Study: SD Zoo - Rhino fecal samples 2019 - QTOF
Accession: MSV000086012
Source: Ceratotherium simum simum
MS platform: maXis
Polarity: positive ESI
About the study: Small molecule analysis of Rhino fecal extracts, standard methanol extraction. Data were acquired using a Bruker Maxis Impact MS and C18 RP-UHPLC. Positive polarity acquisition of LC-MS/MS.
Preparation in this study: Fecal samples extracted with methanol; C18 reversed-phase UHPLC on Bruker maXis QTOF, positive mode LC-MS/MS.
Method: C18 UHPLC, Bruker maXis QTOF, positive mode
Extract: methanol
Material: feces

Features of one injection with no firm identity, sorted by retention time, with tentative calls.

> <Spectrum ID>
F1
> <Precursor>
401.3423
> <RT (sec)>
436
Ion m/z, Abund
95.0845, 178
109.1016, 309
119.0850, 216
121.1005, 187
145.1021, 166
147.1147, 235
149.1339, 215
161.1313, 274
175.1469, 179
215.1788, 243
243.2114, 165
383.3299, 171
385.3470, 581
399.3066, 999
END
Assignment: The ion is C27H45O2+.

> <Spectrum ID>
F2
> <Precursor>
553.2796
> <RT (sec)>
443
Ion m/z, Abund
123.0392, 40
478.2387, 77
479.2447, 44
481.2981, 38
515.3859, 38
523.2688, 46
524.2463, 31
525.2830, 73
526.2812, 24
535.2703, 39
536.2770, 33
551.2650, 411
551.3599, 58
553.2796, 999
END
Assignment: Tentative composition C30H42NaO8+. This scan alone may not settle the call.

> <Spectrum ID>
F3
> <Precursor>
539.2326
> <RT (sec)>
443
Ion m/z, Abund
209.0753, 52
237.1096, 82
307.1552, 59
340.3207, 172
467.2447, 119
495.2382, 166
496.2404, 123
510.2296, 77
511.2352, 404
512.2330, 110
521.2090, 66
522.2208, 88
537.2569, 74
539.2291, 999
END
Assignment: Neutral losses: CO to 511.2352.

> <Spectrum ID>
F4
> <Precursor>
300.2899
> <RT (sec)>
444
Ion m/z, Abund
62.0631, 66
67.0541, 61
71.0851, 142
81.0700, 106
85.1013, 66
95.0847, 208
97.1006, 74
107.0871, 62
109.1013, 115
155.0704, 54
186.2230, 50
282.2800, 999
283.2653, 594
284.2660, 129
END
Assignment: [M+H]+ of C18H37NO2; probably Palmitoylethanolamide, CCCCCCCCCCCCCCCC(=O)NCCO or a near isomer.
Assigned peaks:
282.2800 C18H36NO+ loss of H2O
109.1013 C8H13+
97.1006 C7H13+
95.0847 C7H11+
85.1013 C6H13+
81.0700 C6H9+
71.0851 C5H11+
67.0541 C5H7+
Possible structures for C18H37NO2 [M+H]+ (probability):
Palmitoylethanolamide, CCCCCCCCCCCCCCCC(=O)NCCO 0.72
2-aminoethyl hexadecanoate, CCCCCCCCCCCCCCCC(=O)OCCN 0.04
something else 0.24

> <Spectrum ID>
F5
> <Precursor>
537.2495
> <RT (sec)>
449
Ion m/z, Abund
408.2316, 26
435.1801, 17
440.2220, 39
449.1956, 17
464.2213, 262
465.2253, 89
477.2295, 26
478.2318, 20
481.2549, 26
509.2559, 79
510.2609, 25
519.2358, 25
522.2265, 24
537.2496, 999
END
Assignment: C32H33N4O4+; most likely C32H32N4O4 as [M+H]+. No structure assigned. Class: Tetrapyrroles and derivatives.
Assigned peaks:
537.2496 precursor
519.2358 C32H31N4O3+ loss of H2O
509.2559 C31H33N4O3+ loss of CO
464.2213 C31H30NO3+ loss of CH3N3O
449.1956 C28H25N4O2+ loss of C4H8O2
440.2220 C29H30NO3+ loss of C3H3N3O
435.1801 C27H23N4O2+
408.2316 C29H30NO+
Possible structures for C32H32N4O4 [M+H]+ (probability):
C=Cc1c(C)c2cc3nc(cc4[nH]c(cc5nc(cc1[nH]2)C(C)=C5CC)c(C)c4C(=O)O)C(CCC(=O)O)=C3C 0.10
CCC1=C(C)C2=CC3=NC(=CC4=NC(=CC5=NC(=CC1=N2)C(C)=C5)C(C)=C4CCC(=O)O)C(CCC(=O)O)=C3C 0.06
something else 0.84

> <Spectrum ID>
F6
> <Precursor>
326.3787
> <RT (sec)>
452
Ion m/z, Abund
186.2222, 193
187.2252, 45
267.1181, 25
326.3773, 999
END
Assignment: [M]+ of C22H48N; probably Didecyl-dimethylammonium, CCCCCCCCCC[N+](C)(C)CCCCCCCCCC or a near isomer. Class: Organonitrogen compounds.
Assigned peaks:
326.3773 precursor
186.2222 C12H28N+
Possible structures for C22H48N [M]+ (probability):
Didecyl-dimethylammonium, CCCCCCCCCC[N+](C)(C)CCCCCCCCCC 0.83
dimethyl-bis(8-methylnonyl)azanium, CC(C)CCCCCCC[N+](C)(C)CCCCCCCC(C)C 0.03
something else 0.14

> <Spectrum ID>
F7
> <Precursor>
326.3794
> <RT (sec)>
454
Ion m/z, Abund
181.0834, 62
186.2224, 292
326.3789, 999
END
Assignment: The ion is C22H48N+. This scan alone may not settle the call.

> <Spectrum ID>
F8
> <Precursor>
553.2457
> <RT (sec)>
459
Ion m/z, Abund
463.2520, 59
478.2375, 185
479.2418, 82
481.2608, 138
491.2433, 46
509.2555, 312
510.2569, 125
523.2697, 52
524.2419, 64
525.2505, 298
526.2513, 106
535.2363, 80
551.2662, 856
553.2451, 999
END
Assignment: Tentative composition C32H33N4O5+. This scan alone may not settle the call.

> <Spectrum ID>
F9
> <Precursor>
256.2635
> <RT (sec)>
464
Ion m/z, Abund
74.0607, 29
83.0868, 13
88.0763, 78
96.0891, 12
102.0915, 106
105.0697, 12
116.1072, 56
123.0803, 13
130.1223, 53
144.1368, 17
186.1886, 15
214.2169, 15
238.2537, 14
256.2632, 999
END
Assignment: [M+H]+ of C16H33NO; probably amylamine-C11:0, CCCCCCCCCCC(=O)NCCCCC or a near isomer.
Assigned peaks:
256.2632 precursor
238.2537 C16H32N+ loss of H2O
214.2169 C13H28NO+ loss of C3H6
130.1223 C7H16NO+
116.1072 C6H14NO+
102.0915 C5H12NO+
88.0763 C4H10NO+
74.0607 C3H8NO+

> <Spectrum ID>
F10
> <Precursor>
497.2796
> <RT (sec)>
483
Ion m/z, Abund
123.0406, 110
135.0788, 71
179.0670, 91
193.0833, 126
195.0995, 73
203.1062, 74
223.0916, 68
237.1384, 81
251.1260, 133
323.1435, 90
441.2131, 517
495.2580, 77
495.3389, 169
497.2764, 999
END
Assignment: Tentative composition C24H41N4O5S+. This scan alone may not settle the call.
Assigned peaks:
497.2764 precursor
323.1435 C16H23N2O3S+
251.1260 C12H17N3O3+•
203.1062 C13H15O2+
195.0995 C9H13N3O2+•
193.0833 C9H11N3O2+•
179.0670 C5H11N2O5+
135.0788 C7H9N3+•
123.0406 C2H7N2O4+

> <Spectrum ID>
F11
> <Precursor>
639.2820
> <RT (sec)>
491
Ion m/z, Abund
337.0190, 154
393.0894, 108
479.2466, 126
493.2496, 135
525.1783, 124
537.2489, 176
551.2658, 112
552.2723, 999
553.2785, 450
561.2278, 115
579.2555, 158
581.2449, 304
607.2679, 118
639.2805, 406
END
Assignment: Tentative composition C36H39N4O7+.
Assigned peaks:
639.2805 precursor
551.2658 C33H35N4O4+ loss of C3H4O3
537.2489 C32H33N4O4+
493.2496 C32H33N2O3+
479.2466 C35H31N2+

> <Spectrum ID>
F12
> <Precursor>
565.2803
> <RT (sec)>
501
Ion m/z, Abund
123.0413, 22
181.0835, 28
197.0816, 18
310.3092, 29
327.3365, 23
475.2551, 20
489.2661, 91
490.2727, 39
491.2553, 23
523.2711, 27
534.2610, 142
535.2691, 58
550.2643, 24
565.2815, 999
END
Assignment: C34H37N4O4+; most likely C34H36N4O4 as [M+H]+. No structure assigned.
Assigned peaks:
565.2815 precursor
535.2691 C33H35N4O3+ loss of CH2O
534.2610 C33H34N4O3+•
523.2711 C32H35N4O3+ loss of C2H2O
181.0835 C8H11N3O2+•
Possible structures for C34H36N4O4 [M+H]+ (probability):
CCCCc1nc(C)n(-c2ccc3c(c2)C(O)CC3)c(=O)c1Cc1ccc(-c2ccccc2C(=NOC)NC=O)cc1 0.34
C=Cc1c2[nH]c(c1C)C=C1NC(=C3c4[nH]c(c(C)c4C(=O)C3C(=O)OC)C=c3[nH]c(c(C=O)c3CC)=C2)C(CC)C1C 0.09
something else 0.57

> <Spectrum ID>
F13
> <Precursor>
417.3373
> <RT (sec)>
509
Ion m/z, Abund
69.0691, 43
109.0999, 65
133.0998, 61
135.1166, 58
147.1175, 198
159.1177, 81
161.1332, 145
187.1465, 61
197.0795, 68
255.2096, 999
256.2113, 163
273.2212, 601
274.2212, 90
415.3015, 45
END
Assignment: Tentatively Tigogenin, CC1CCC2(OC1)OC1CC3C4CCC5CC(O)CCC5(C)C4CCC3(C)C1C2C (C27H44O3, [M+H]+).
Assigned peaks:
273.2212 C19H29O+
255.2096 C19H27+
161.1332 C12H17+
147.1175 C11H15+
135.1166 C10H15+
69.0691 C5H9+
Possible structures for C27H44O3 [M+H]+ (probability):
Tigogenin, CC1CCC2(OC1)OC1CC3C4CCC5CC(O)CCC5(C)C4CCC3(C)C1C2C 0.56
CC1CCC2(OC1)OC1CC3C4CCC5CCC(O)CC5(C)C4CCC3(C)C1C2C 0.09
CC1=C(CCC(C)CO)OC2CC3C4CCC5CC(O)CCC5(C)C4CCC3(C)C12 0.03
something else 0.32

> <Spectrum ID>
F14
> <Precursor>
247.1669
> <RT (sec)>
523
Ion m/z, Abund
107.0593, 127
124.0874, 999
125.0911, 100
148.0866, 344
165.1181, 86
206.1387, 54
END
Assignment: Tentative composition C12H19N6+.
Assigned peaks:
148.0866 C8H10N3+ loss of C4H9N3
124.0874 C6H10N3+
107.0593 C6H7N2+

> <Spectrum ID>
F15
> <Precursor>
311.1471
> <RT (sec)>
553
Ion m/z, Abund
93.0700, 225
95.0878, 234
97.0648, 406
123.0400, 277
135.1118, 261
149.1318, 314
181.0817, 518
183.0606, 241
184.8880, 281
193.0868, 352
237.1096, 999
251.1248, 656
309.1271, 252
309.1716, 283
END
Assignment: Tentative composition C14H24NaO6+. This scan alone may not settle the call.

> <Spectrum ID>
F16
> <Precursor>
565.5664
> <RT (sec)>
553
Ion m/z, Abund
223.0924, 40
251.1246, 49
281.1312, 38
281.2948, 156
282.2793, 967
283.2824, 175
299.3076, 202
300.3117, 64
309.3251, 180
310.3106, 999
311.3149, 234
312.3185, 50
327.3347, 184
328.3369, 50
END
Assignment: C36H73N2O2+; most likely C36H72N2O2 as [M+H]+. No structure assigned. This scan alone may not settle the call.
Assigned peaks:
310.3106 C20H40NO+
309.3251 C20H41N2+
282.2793 C18H36NO+
281.2948 C18H37N2+
Possible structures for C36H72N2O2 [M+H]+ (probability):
N-[2-(hexadecanoylamino)ethyl]octadecanamide, CCCCCCCCCCCCCCCCCC(=O)NCCNC(=O)CCCCCCCCCCCCCCC 0.22
N-[4-(hexadecanoylamino)butyl]hexadecanamide, CCCCCCCCCCCCCCCC(=O)NCCCCNC(=O)CCCCCCCCCCCCCCC 0.08
something else 0.70

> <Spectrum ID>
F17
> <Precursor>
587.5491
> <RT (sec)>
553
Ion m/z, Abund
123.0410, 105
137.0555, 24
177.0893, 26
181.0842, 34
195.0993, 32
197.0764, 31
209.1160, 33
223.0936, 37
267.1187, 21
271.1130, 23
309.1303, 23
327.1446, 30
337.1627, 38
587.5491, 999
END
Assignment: Tentative composition C36H72N2NaO2+. This ion alone may not settle the call.

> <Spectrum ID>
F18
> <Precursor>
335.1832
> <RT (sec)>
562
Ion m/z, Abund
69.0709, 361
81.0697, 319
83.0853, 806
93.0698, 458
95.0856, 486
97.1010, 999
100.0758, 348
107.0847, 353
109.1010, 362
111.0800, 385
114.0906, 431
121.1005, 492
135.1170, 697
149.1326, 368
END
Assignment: By mass alone: 149.1326 C11H17+, 135.1170 C10H15+, 121.1005 C9H13+, 109.1010 C8H13+, 107.0847 C8H11+, 100.0758 C5H10NO+, 97.1010 C7H13+, 95.0856 C7H11+, 93.0698 C7H9+, 83.0853 C6H11+, 81.0697 C6H9+.

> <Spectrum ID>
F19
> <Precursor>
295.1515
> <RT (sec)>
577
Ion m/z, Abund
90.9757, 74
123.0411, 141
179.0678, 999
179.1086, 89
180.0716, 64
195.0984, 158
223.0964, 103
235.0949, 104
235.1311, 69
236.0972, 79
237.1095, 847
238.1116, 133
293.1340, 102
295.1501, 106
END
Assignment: Tentative composition C14H24NaO5+.
Assigned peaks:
295.1501 precursor
237.1095 C11H18NaO4+ loss of C3H6O
235.1311 C12H20NaO3+ loss of C2H4O2
235.0949 C11H16NaO4+ loss of C3H8O
195.0984 C9H16NaO3+
179.0678 C8H12NaO3+
123.0411 C5H8NaO2+
Possible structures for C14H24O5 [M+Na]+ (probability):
1,2-bis[(4S)-2,2-dimethyl-1,3-dioxolan-4-yl]but-3-en-2-ol, C=CC(O)(CC1COC(C)(C)O1)C1COC(C)(C)O1 0.16
something else 0.84

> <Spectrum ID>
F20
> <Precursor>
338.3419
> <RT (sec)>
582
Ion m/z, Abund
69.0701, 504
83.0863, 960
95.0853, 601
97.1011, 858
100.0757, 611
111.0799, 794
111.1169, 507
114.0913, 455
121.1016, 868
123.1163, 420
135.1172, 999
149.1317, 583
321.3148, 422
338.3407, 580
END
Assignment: C22H44NO+; most likely C22H43NO as [M+H]+. No structure assigned.
Assigned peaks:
338.3407 precursor
321.3148 C22H41O+ loss of NH3
149.1317 C11H17+
135.1172 C10H15+
123.1163 C9H15+
121.1016 C9H13+
114.0913 C6H12NO+
111.1169 C8H15+
111.0799 C7H11O+
100.0757 C5H10NO+
97.1011 C7H13+
95.0853 C7H11+
83.0863 C6H11+
69.0701 C5H9+

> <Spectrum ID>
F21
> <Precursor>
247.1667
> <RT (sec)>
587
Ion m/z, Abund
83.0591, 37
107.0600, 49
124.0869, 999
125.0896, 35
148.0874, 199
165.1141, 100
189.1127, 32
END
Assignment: Tentative composition C12H19N6+.
Assigned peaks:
165.1141 C8H13N4+ loss of C4H6N2
148.0874 C8H10N3+ loss of C4H9N3
124.0869 C6H10N3+
107.0600 C6H7N2+

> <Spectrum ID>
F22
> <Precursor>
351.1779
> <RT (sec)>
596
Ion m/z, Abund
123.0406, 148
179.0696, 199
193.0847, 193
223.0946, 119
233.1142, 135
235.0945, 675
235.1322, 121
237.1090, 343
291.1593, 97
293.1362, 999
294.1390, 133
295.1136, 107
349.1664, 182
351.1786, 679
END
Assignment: C17H28NaO6+; most likely C17H28O6 as [M+Na]+. No structure assigned.
Assigned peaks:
351.1786 precursor
295.1136 C13H20NaO6+ loss of C4H8
293.1362 C14H22NaO5+ loss of C3H6O
291.1593 C17H23O4+ loss of H5NaO2
237.1090 C11H18NaO4+
235.1322 C14H19O3+
235.0945 C11H16NaO4+
233.1142 C12H18NaO3+
223.0946 C10H16NaO4+
193.0847 C11H13O3+
179.0696 C10H11O3+
123.0406 C5H8NaO2+

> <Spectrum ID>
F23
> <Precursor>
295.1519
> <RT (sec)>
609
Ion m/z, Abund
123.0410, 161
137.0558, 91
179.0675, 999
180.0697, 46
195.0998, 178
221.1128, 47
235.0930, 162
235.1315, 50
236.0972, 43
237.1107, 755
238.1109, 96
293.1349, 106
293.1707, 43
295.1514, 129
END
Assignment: Tentative composition C14H24NaO5+.
Assigned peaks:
295.1514 precursor
235.1315 C14H19O3+ loss of H5NaO2
235.0930 C11H16NaO4+ loss of C3H8O
195.0998 C9H16NaO3+
179.0675 C8H12NaO3+
123.0410 C5H8NaO2+
Possible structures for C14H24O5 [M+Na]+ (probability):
1,2-bis[(4S)-2,2-dimethyl-1,3-dioxolan-4-yl]but-3-en-2-ol, C=CC(O)(CC1COC(C)(C)O1)C1COC(C)(C)O1 0.16
something else 0.84

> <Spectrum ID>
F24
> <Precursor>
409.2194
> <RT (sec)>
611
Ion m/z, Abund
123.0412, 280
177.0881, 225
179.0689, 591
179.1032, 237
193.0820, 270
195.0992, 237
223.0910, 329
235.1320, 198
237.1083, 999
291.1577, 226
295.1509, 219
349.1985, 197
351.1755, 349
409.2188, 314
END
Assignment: Tentative composition C20H34NaO7+. The call may need more than this one scan.
Assigned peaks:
409.2188 precursor
351.1755 C17H28NaO6+ loss of C3H6O
349.1985 C18H30NaO5+ loss of C2H4O2
295.1509 C14H24NaO5+
237.1083 C11H18NaO4+
235.1320 C14H19O3+
195.0992 C9H16NaO3+
179.1032 C9H16NaO2+
177.0881 C9H14NaO2+
123.0412 C5H8NaO2+

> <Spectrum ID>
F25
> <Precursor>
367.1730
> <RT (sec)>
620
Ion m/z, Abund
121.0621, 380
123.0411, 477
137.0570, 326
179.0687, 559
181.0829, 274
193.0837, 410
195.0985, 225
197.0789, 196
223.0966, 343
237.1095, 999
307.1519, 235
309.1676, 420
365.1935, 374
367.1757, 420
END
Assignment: C17H28NaO7+; most likely C17H28O7 as [M+Na]+. No structure assigned. This scan alone may not settle the call.
Assigned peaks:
367.1757 precursor
309.1676 C15H26NaO5+ loss of C2H2O2
307.1519 C15H24NaO5+ loss of C2H4O2
237.1095 C11H18NaO4+
223.0966 C12H15O4+
197.0789 C8H14NaO4+
195.0985 C9H16NaO3+
193.0837 C9H14NaO3+
181.0829 C8H14NaO3+
137.0570 C6H10NaO2+
123.0411 C5H8NaO2+
121.0621 C6H10NaO+

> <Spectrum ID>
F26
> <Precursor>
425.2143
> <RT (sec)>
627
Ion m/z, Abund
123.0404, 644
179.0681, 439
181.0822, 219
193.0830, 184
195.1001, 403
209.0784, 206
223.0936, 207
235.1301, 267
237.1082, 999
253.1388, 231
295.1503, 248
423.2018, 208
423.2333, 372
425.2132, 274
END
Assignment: C20H34NaO8+; most likely C20H34O8 as [M+Na]+. No structure assigned.

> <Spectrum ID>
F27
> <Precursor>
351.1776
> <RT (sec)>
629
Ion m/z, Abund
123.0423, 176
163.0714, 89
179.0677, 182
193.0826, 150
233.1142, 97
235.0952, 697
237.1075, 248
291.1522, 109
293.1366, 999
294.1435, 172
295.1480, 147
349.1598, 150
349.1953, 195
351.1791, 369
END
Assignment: C17H28NaO6+; most likely C17H28O6 as [M+Na]+. No structure assigned. This scan alone may not settle the call.
Assigned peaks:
351.1791 precursor
233.1142 C12H18NaO3+
193.0826 C9H14NaO3+
179.0677 C8H12NaO3+
123.0423 C5H8NaO2+

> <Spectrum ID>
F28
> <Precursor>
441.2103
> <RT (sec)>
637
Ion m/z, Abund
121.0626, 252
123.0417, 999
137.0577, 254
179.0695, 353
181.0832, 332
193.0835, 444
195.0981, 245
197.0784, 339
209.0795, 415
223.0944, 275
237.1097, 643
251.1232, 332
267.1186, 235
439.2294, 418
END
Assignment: C20H34NaO9+; most likely C20H34O9 as [M+Na]+. No structure assigned. This scan alone may not settle the call.
Assigned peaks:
267.1186 C12H20NaO5+
237.1097 C11H18NaO4+
223.0944 C10H16NaO4+
209.0795 C11H13O4+
197.0784 C8H14NaO4+
195.0981 C9H16NaO3+
193.0835 C9H14NaO3+
181.0832 C8H14NaO3+
179.0695 C10H11O3+
137.0577 C6H10NaO2+
123.0417 C5H8NaO2+
121.0626 C6H10NaO+

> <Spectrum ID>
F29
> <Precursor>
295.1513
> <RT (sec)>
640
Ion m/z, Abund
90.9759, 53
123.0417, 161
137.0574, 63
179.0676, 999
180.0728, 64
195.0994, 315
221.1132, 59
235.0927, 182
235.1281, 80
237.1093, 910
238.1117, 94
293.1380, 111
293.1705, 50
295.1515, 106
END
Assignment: Tentative composition C14H24NaO5+.
Assigned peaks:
295.1515 precursor
237.1093 C11H18NaO4+ loss of C3H6O
235.0927 C11H16NaO4+ loss of C3H8O
195.0994 C9H16NaO3+
179.0676 C8H12NaO3+
137.0574 C6H10NaO2+
123.0417 C5H8NaO2+
Possible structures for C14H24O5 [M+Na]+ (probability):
1,2-bis[(4S)-2,2-dimethyl-1,3-dioxolan-4-yl]but-3-en-2-ol, C=CC(O)(CC1COC(C)(C)O1)C1COC(C)(C)O1 0.16
something else 0.84
